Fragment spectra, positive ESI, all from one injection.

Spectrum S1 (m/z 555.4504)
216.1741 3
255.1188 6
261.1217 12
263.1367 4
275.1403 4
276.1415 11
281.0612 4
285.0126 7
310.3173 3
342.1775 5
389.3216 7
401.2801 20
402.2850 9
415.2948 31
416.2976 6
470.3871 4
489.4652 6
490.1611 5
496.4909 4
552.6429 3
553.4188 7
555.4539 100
Best ion formula, uncertain: C31H65NaO4P+. It comes off at 11.4 min.

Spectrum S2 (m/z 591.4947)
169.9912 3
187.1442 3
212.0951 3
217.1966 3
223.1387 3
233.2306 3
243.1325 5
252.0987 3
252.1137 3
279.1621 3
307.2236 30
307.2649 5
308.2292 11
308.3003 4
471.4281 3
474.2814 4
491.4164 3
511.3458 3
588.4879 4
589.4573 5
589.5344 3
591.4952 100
Ranked ion formulas (unconfirmed): C32H67N2O7+, score 0.11. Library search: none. It comes off at 11.0 min.

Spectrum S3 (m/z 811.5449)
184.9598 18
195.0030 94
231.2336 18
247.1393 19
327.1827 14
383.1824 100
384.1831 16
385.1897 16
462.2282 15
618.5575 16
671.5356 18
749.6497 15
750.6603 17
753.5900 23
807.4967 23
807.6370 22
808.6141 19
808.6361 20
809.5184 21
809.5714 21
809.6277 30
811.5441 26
Best ion formula, uncertain: C43H81NaO10P+. It comes off at 12.0 min.

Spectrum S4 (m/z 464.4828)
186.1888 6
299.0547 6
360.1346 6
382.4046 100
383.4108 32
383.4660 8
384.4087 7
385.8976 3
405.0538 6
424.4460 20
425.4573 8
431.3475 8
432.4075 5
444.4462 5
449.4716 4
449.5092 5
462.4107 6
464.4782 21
Best ion formula, uncertain: C31H62NO+. This scan alone may not settle the call. It comes off at 12.0 min.
Peaks:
382.4046: C25H52NO+ (C6H10 lost)
464.4782: precursor

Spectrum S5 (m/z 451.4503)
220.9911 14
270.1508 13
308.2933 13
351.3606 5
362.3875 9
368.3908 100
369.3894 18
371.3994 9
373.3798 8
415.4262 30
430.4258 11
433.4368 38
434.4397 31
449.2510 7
Best ion formula, uncertain: C30H59O2+. Much of the strong signal is not assigned to this ion. It comes off at 11.5 min.

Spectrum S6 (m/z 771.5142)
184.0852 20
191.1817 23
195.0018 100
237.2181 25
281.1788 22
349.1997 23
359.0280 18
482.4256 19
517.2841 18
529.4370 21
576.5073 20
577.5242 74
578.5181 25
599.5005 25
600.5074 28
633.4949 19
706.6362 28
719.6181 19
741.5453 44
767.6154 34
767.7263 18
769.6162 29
Best ion formula, uncertain: C40H77NaO10P+. It comes off at 11.8 min.

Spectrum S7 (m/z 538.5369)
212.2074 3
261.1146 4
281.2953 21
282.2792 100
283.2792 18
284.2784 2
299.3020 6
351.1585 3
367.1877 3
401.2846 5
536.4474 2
Tentatively N-[2-(hexadecanoylamino)ethyl]hexadecanamide, CCCCCCCCCCCCCCCC(=O)NCCNC(=O)CCCCCCCCCCCCCCC or a related isomer (C34H68N2O2, [M+H]+). Likely class: Fatty Acyls. What was isolated is the M+1 isotope of that ion. It comes off at 11.4 min.

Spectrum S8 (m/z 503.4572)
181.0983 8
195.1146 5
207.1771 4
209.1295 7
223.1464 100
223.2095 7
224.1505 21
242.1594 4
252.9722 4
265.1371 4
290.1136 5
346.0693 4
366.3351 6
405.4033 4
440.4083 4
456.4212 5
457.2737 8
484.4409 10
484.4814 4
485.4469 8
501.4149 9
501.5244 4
Best ion formula, uncertain: C30H64O3P+. It comes off at 11.2 min.
Structure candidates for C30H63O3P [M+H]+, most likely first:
tris(8-methylnonyl) phosphite, CC(C)CCCCCCCOP(OCCCCCCCC(C)C)OCCCCCCCC(C)C: 16%
tris-decyl phosphite, CCCCCCCCCCOP(OCCCCCCCCCC)OCCCCCCCCCC: 4%
other: 80%
Peaks:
181.0983: C7H18O3P+
195.1146: C8H20O3P+
209.1295: C9H22O3P+
223.1464: C10H24O3P+

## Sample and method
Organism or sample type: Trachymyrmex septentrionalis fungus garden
Instrument: maXis
Study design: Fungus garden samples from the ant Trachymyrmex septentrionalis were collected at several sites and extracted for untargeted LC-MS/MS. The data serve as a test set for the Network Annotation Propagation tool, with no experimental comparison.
Extract: dichloromethane/methanol
Material: fungus garden
Method: C18 reversed phase, ESI, maXis Q-TOF
Project: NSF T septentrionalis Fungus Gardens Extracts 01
